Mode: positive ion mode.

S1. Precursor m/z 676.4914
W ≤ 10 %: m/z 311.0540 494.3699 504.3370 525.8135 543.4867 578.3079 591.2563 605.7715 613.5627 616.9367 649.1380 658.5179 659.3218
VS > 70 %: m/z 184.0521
Tentatively the lipid PC 28:1 (C36H70NO8P, [M+H]+). (p = 0.58). tR 38.6 min.

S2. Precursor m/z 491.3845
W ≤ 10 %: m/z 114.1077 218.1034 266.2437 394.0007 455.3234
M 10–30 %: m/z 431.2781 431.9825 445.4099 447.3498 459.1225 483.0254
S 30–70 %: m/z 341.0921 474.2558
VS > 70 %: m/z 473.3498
Ion formula probably C29H51N2O4+. This scan alone may not settle the call. tR 38.7 min.

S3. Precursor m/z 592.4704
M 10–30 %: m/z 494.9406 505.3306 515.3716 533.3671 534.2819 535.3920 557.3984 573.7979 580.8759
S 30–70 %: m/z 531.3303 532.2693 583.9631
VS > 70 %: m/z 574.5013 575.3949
Ion formula C32H67NO6P+; adduct and structure open. This scan alone may not settle the call. tR 38.7 min.

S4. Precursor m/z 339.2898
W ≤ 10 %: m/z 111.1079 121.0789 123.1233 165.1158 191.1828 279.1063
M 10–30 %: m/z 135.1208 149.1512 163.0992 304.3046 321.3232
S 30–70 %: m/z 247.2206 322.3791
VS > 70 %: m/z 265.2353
Ion formula C21H39O3+; adduct and structure open. This scan alone may not settle the call. Much of the strong signal is not assigned to this ion. tR 38.8 min.

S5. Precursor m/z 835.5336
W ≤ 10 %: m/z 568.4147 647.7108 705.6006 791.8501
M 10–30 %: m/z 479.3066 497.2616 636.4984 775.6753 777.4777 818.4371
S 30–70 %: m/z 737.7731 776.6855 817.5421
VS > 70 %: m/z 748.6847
Ion formula probably C43H80O13P+. Another ion of the same compound would help confirm this. Much of the strong signal is not assigned to this ion. tR 38.8 min.

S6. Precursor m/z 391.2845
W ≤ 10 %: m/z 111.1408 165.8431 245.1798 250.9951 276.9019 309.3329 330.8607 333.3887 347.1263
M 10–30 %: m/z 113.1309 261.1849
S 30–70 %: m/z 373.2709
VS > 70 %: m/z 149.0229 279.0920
Likely formula C24H38O4 ([M+H]+, ion C24H39O4+). tR 38.8 min.

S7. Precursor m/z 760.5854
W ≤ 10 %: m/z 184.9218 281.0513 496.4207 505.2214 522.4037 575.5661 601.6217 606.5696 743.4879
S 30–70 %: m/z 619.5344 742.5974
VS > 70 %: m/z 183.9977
Ion formula C42H83NO8P+; adduct and structure open. This scan alone may not settle the call. Much of the strong signal is not assigned to this ion. tR 38.9 min.

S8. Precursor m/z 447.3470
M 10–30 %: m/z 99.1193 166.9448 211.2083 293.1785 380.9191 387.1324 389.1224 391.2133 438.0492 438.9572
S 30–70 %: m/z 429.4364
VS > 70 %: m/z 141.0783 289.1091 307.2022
Ion formula probably C28H47O4+. Much of the strong signal is not assigned to this ion. tR 38.9 min.

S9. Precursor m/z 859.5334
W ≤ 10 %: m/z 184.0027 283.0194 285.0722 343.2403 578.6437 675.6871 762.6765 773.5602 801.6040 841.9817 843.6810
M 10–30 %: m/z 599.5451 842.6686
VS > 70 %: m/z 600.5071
Ion formula probably C45H80O13P+. This scan alone may not settle the call. tR 38.9 min.

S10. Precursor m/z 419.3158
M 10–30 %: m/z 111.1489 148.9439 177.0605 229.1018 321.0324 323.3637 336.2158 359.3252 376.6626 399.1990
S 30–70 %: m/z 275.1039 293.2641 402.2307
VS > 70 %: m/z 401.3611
Ion formula probably C26H43O4+. tR 39.1 min.

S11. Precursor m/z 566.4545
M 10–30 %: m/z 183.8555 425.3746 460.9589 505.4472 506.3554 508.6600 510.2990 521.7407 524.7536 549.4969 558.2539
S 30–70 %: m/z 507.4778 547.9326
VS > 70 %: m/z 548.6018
Ion formula C30H65NO6P+; adduct and structure open. This scan alone may not settle the call. tR 39.1 min.

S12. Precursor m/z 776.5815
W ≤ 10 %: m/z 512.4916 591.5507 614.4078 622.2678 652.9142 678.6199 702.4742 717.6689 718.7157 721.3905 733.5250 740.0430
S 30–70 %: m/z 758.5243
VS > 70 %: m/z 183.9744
Ion formula probably C42H83NO9P+. This scan alone may not settle the call. Much of the strong signal is not assigned to this ion. tR 39.2 min.

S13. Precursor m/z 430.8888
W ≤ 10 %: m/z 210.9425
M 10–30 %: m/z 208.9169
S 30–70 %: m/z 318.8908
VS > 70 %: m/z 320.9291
Reads as inorganic or metal-containing ion. (p = 0.65). tR 39.3 min.

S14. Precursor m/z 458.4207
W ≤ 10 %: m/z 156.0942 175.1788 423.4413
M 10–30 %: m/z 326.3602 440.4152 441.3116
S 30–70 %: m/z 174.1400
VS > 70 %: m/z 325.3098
Ion formula C27H56NO4+; adduct and structure open. This scan alone may not settle the call. (p = 0.91). tR 39.3 min.
Peaks:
174.1400 C13H18+•
325.3098 C21H41O2+ (C6H15NO2 lost)

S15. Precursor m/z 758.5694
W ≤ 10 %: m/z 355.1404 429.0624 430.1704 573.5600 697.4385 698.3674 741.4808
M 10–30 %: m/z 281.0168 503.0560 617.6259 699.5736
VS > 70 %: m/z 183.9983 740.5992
Ion formula probably C42H81NO8P+. This scan alone may not settle the call. Much of the strong signal is not assigned to this ion. tR 39.4 min.

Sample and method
Sample origin: Homo sapiens
Instrument: LTQ Orbitrap Velos
Preparation in this study: MPLEx chloroform/methanol extraction of cell monolayers; lipid (organic) phase analysed by LC-MS/MS on an LTQ Orbitrap Velos, positive mode, C18 (HSST3) column.
Material: cultured lung cells, lipid extract
Treatment: mock infection
Time: 7 h
Method: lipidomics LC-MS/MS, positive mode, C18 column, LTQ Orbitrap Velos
Strain: Calu-3
Extract: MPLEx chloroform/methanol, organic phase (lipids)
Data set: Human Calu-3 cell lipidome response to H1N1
